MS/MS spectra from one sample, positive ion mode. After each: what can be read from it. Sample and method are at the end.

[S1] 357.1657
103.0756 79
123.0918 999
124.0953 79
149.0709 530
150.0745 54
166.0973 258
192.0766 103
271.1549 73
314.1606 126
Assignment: Ion formula probably C17H21N6O3+. Retention time: 2.7 min.
Peaks:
  314.1606 C16H20N5O2+ loss of HNCO
  192.0766 C9H10N3O2+
  166.0973 C8H12N3O+
  149.0709 C8H9N2O+
  123.0918 C7H11N2+
  103.0756 C5H11O2+

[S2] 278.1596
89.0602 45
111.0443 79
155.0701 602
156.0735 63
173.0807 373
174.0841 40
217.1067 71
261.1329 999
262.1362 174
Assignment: [M+NH4]+ of C12H20O6; best candidate, uncertain: 1,4,7,10-tetraoxacyclohexadecane-11,16-dione, O=C1CCCCC(=O)OCCOCCOCCO1. Retention time: 2.7 min.
Ranked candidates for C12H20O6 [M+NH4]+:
  1,4,7,10-tetraoxacyclohexadecane-11,16-dione, O=C1CCCCC(=O)OCCOCCOCCO1 (0.61)
  something else (0.39)
Peaks:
  261.1329 C12H21O6+ loss of NH3
  217.1067 C10H17O5+ loss of C2H7NO
  111.0443 C6H7O2+
  89.0602 C4H9O2+

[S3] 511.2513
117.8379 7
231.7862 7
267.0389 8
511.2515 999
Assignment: Ion formula C21H44KO11+; adduct and structure open. Another ion of the same compound would help confirm this. Retention time: 2.7 min.

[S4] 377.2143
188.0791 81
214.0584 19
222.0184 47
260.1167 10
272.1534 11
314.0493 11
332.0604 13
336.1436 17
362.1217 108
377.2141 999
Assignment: Ion formula C16H34NaO8+; adduct and structure open. Another ion of the same compound would help confirm this. Retention time: 2.7 min.

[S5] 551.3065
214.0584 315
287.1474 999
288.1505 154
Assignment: Likely formula C13H20N4O2 ([2M+Na]+, ion C26H40N8NaO4+). Likely class: Benzene and substituted derivatives. Another ion of the same compound would help confirm this. Retention time: 2.7 min.

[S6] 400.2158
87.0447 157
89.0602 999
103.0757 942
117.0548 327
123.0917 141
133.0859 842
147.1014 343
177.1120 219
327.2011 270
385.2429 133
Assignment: By mass alone: 89.0602 C4H9O2+, 87.0447 C4H7O2+. Possible markers: 89.0602 (polyethylene glycol unit). No confident formula. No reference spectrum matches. Retention time: 2.7 min.

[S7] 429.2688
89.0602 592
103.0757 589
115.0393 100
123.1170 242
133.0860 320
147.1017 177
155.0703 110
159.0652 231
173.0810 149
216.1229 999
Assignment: Ion formula C19H41O10+; adduct and structure open. Likely class: Organooxygen compounds. This scan alone may not settle the call. Retention time: 2.7 min.
Peaks:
  159.0652 C7H11O4+
  147.1017 C7H15O3+
  123.1170 C9H15+
  115.0393 C5H7O3+
  103.0757 C5H11O2+
  89.0602 C4H9O2+

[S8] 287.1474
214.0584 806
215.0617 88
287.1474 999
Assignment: Ion formula probably C13H20N4NaO2+. Another ion of the same compound would help confirm this. Retention time: 2.7 min.
Peaks:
  287.1474 C13H20N4NaO2+ precursor
  214.0584 C9H9N3NaO2+ loss of C4H11N

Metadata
Source: Homo sapiens
MS platform: Q Exactive
Preparation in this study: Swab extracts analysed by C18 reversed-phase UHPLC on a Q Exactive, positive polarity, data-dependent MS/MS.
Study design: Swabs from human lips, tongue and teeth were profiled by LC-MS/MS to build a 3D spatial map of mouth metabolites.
Material: mouth swab
Method: C18 RP-UHPLC, Q Exactive, positive mode
Title: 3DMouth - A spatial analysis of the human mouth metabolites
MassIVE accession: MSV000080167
